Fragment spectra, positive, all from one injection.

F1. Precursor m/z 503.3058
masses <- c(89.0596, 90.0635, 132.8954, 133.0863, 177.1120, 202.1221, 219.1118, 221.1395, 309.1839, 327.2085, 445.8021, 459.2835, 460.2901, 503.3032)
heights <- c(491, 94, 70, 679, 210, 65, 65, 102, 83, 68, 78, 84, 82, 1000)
annotation <- c("C4H9O2+ (*CCOCCO)", NA, NA, "C6H13O3+ (*CCOCCOCCO)", "C8H17O4+ (*CCOCCOCCOCCO)", NA, NA, "C10H21O5+ (*CCOCCOCCOCCOCCO)", NA, NA, NA, "C20H43O11+ loss of C2H4O", NA, "C22H47O12+ (precursor)")
Assignment: Likely undecaethylene glycol, OCCOCCOCCOCCOCCOCCOCCOCCOCCOCCOCCO (C22H46O12, [M+H]+). Estimated probability 0.83. Observed at 2.8 min.
Possible structures for C22H46O12 [M+H]+ (probability): 0.83 undecaethylene glycol, OCCOCCOCCOCCOCCOCCOCCOCCOCCOCCOCCO; 0.17 other

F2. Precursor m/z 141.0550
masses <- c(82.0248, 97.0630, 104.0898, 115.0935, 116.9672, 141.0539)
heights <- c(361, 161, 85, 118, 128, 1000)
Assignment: Best ion formula, uncertain: C7H9O3+. Observed at 2.5 min.

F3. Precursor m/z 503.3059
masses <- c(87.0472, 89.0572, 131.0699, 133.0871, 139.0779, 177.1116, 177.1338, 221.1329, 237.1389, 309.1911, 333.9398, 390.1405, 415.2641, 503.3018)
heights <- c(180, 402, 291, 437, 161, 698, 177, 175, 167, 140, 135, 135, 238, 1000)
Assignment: Likely undecaethylene glycol, OCCOCCOCCOCCOCCOCCOCCOCCOCCOCCOCCO (C22H46O12, [M+H]+). Observed at 2.8 min.

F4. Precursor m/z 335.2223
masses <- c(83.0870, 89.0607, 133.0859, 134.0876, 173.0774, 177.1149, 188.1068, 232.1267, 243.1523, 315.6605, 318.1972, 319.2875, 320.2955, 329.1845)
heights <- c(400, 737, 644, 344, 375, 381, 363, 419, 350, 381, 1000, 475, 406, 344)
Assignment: Losses from the precursor: NH3 to 318.1972. By mass alone: 89.0607 C4H9O2+. Observed at 2.9 min.

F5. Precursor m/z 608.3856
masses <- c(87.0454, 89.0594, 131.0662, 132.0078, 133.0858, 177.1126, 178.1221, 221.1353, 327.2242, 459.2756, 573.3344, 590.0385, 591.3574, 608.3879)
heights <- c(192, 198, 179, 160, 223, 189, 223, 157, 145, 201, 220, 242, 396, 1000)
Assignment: Best ion formula, uncertain: C26H58NO14+. Observed at 2.7 min.

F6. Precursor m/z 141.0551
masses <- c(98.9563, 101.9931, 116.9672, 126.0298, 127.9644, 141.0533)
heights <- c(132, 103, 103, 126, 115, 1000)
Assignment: Best ion formula, uncertain: C7H9O3+. Observed at 2.5 min.

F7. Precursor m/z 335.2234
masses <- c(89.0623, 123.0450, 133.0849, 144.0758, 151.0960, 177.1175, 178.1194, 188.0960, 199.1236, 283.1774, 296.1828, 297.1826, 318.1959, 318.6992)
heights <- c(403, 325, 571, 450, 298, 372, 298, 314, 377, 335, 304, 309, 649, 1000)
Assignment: Losses from the precursor: NH3 to 318.1959. By mass alone: 123.0450 C7H7O2+. Observed at 2.9 min.

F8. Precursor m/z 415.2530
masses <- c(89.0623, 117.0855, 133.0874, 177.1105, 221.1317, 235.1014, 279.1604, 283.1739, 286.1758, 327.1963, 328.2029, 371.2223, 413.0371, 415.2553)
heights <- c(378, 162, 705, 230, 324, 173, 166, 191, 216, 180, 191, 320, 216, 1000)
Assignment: Ion formula C18H39O10+; adduct and structure open. Observed at 2.5 min.

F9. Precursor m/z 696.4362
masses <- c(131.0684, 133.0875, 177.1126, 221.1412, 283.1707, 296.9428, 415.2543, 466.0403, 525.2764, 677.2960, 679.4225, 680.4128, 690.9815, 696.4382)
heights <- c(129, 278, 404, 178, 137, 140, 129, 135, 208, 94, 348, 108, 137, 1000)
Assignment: Best ion formula, uncertain: C30H66NO16+. Observed at 3.0 min.

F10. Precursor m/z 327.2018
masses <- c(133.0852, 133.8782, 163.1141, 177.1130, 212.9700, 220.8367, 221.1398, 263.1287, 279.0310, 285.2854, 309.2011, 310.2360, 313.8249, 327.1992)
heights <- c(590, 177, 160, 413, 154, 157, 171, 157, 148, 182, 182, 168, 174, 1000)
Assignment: Tentatively heptaethylene glycol, OCCOCCOCCOCCOCCOCCOCCO (C14H30O8, [M+H]+). Much of the strong signal is not assigned to this ion. Observed at 2.4 min.

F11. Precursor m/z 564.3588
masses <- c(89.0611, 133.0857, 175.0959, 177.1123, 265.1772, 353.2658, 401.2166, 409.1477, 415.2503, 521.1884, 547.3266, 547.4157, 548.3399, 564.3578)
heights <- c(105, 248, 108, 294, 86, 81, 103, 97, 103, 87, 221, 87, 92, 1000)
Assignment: Best ion formula, uncertain: C24H54NO13+. Observed at 2.6 min.

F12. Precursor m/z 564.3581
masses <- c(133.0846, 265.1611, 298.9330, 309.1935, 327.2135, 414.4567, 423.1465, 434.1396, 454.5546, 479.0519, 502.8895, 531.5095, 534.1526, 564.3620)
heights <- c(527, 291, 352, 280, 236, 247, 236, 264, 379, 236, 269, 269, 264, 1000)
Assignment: Ion formula C24H54NO13+; adduct and structure open. This scan alone may not settle the call. Much of the strong signal is not assigned to this ion. Observed at 2.4 min.

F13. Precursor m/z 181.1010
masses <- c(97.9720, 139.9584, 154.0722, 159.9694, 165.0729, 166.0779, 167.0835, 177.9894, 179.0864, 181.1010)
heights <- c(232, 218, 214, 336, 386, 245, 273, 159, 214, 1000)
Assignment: Ion formula C14H13+; adduct and structure open. This scan alone may not settle the call. Much of the strong signal is not assigned to this ion. Observed at 2.4 min.

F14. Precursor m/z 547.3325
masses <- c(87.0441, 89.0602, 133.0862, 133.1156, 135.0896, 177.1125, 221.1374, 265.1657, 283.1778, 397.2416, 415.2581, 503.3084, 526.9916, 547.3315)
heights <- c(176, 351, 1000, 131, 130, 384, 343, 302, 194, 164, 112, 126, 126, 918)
annotation <- c("C4H7O2+", "C4H9O2+", "C6H13O3+", NA, NA, "C8H17O4+", "C10H21O5+", "C12H25O6+", NA, "C18H37O9+ loss of C6H14O4", NA, "C22H47O12+ loss of C2H4O", NA, "C24H51O13+ (precursor)")
Assignment: Tentatively dodecaethylene glycol, OCCOCCOCCOCCOCCOCCOCCOCCOCCOCCOCCOCCO (C24H50O13, [M+H]+). Likely class: Organooxygen compounds. Estimated probability 0.66. Observed at 3.0 min.
Possible structures for C24H50O13 [M+H]+ (probability): 0.66 dodecaethylene glycol, OCCOCCOCCOCCOCCOCCOCCOCCOCCOCCOCCOCCO; 0.34 other

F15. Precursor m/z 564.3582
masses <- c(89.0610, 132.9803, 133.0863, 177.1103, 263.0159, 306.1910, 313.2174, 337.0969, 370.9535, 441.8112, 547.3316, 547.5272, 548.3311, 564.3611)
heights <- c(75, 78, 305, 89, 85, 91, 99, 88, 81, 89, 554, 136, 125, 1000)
annotation <- c("C4H9O2+", NA, "C6H13O3+", NA, NA, "C14H28NO6+", NA, "C9H21O13+", NA, NA, "C24H51O13+ loss of NH3", NA, "C23H50NO13+ loss of CH4", "C24H54NO13+ (precursor)")
Assignment: Best ion formula, uncertain: C24H54NO13+. Estimated probability 0.75. Observed at 2.6 min.

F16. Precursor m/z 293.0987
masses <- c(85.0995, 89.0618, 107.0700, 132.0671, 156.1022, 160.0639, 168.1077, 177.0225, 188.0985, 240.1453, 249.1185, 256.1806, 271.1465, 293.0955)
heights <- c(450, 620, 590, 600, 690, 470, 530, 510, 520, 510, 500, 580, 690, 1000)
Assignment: [M+H]+ of C10H16N2O8; a weak lead is EDTA, O=C(O)CN(CCN(CC(=O)O)CC(=O)O)CC(=O)O or something close to it. Much of the strong signal is not assigned to this ion. Observed at 2.6 min.

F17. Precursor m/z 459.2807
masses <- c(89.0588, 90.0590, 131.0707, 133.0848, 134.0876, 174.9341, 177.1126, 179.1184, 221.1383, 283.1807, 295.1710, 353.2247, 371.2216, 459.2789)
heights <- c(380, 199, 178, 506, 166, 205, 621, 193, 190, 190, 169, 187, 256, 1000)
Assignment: Ion formula C20H43O11+; adduct and structure open. May be an in-source fragment. Observed at 2.7 min.

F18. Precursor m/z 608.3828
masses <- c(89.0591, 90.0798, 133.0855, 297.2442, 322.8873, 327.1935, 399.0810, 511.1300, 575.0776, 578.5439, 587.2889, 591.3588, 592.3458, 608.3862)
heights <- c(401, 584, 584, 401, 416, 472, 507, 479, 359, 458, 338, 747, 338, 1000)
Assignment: Best ion formula, uncertain: C26H58NO14+. This scan alone may not settle the call. Observed at 2.7 min.

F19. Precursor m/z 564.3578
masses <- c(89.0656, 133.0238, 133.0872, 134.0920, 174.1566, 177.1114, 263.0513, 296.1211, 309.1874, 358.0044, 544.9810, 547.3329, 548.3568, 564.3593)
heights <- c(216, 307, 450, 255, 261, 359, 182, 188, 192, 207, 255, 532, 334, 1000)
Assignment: Best ion formula, uncertain: C24H54NO13+. Observed at 2.6 min.

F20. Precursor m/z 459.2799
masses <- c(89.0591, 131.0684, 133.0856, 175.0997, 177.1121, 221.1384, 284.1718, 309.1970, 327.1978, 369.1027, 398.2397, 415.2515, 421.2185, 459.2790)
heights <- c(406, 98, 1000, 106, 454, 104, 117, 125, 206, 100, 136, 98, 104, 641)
annotation <- c("C4H9O2+ (*CCOCCO)", NA, "C6H13O3+ (*CCOCCOCCO)", NA, "C8H17O4+ (*CCOCCOCCOCCO)", "C10H21O5+ (*CCOCCOCCOCCOCCO)", NA, NA, NA, NA, NA, "C18H39O10+ loss of C2H4O", NA, "C20H43O11+ (precursor)")
Assignment: Likely decaethylene glycol, OCCOCCOCCOCCOCCOCCOCCOCCOCCOCCO (C20H42O11, [M+H]+). This scan alone may not settle the call. Estimated probability 0.77. Observed at 2.7 min.
Possible structures for C20H42O11 [M+H]+ (probability): 0.77 decaethylene glycol, OCCOCCOCCOCCOCCOCCOCCOCCOCCOCCO; 0.23 other

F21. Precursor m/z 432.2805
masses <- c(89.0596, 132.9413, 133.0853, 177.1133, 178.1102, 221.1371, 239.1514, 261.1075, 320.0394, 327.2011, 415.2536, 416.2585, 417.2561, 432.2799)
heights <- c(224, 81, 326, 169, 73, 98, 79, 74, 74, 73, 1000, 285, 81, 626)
annotation <- c("C4H9O2+ (*CCOCCO)", NA, "C6H13O3+ (*CCOCCOCCO)", "C8H17O4+ (*CCOCCOCCOCCO)", NA, "C10H21O5+ (*CCOCCOCCOCCOCCO)", NA, NA, NA, "C14H31O8+ (*OCCOCCOCCOCCOCCOCCOCCO)", "C18H39O10+ loss of NH3", NA, NA, "C18H42NO10+ (precursor)")
Assignment: Likely Nonaethylene glycol, OCCOCCOCCOCCOCCOCCOCCOCCOCCO (C18H38O10, [M+NH4]+). Likely class: Organooxygen compounds. Estimated probability 0.79. Observed at 2.5 min.
Possible structures for C18H38O10 [M+NH4]+ (probability): 0.79 Nonaethylene glycol, OCCOCCOCCOCCOCCOCCOCCOCCOCCO; 0.21 other

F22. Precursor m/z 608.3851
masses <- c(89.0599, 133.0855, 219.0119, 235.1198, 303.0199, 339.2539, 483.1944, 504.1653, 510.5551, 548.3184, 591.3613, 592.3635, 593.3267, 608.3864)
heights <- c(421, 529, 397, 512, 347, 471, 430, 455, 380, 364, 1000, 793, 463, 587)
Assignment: Best ion formula, uncertain: C26H58NO14+. This scan alone may not settle the call. Observed at 2.6 min.

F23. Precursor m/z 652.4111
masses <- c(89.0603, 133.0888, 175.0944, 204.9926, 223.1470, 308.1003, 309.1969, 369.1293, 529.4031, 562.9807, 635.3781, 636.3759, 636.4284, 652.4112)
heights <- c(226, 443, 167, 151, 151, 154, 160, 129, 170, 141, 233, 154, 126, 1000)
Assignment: Best ion formula, uncertain: C28H62NO15+. Observed at 2.9 min.

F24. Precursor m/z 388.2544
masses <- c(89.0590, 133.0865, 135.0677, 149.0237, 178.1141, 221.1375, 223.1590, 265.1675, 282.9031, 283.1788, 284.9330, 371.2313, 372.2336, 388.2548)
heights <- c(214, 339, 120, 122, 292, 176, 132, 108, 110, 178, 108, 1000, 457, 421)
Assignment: Best ion formula, uncertain: C16H38NO9+. This scan alone may not settle the call. Observed at 2.4 min.

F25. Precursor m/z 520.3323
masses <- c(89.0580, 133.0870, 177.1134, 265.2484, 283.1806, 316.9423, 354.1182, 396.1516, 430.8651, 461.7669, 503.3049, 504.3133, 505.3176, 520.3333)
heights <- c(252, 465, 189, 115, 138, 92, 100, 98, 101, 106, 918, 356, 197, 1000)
annotation <- c(NA, "C6H13O3+ (*CCOCCOCCO)", "C8H17O4+ (*CCOCCOCCOCCO)", NA, NA, NA, NA, NA, NA, NA, "C22H47O12+ loss of NH3", NA, NA, "C22H50NO12+ (precursor)")
Assignment: Likely undecaethylene glycol, OCCOCCOCCOCCOCCOCCOCCOCCOCCOCCOCCO (C22H46O12, [M+NH4]+). Estimated probability 0.83. Observed at 2.8 min.
Possible structures for C22H46O12 [M+NH4]+ (probability): 0.83 undecaethylene glycol, OCCOCCOCCOCCOCCOCCOCCOCCOCCOCCOCCO; 0.17 other

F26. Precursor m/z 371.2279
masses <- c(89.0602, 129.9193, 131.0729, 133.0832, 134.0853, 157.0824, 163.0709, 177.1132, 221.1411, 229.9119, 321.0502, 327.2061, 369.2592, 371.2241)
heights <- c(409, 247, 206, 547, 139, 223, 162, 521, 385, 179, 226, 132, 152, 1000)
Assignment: Ion formula C16H35O9+; adduct and structure open. May be an in-source fragment. Much of the strong signal is not assigned to this ion. Observed at 2.6 min.

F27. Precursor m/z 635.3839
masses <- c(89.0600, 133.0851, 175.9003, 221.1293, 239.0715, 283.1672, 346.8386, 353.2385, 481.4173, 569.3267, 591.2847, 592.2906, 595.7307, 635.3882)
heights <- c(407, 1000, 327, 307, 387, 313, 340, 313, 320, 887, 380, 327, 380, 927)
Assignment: Best ion formula, uncertain: C28H59O15+. This scan alone may not settle the call. Much of the strong signal is not assigned to this ion. Observed at 3.0 min.

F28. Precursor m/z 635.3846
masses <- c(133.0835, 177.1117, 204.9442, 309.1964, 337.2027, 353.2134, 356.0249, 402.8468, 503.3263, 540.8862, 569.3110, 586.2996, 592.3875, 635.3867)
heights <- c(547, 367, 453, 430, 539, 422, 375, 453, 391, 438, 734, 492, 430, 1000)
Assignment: Best ion formula, uncertain: C28H59O15+. Much of the strong signal is not assigned to this ion. Observed at 2.9 min.

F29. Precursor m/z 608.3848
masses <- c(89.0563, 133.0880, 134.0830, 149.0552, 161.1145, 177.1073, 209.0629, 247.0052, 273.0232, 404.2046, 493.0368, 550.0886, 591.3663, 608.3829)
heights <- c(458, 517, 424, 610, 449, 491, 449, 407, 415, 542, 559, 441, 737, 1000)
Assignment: Best ion formula, uncertain: C26H58NO14+. This scan alone may not settle the call. Much of the strong signal is not assigned to this ion. Observed at 2.6 min.

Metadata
Species named by the depositors: Homo sapiens
Instrument: maXis
Sample: method: UPLC-Q-TOF maXis positive mode; material: personal beauty product
Study: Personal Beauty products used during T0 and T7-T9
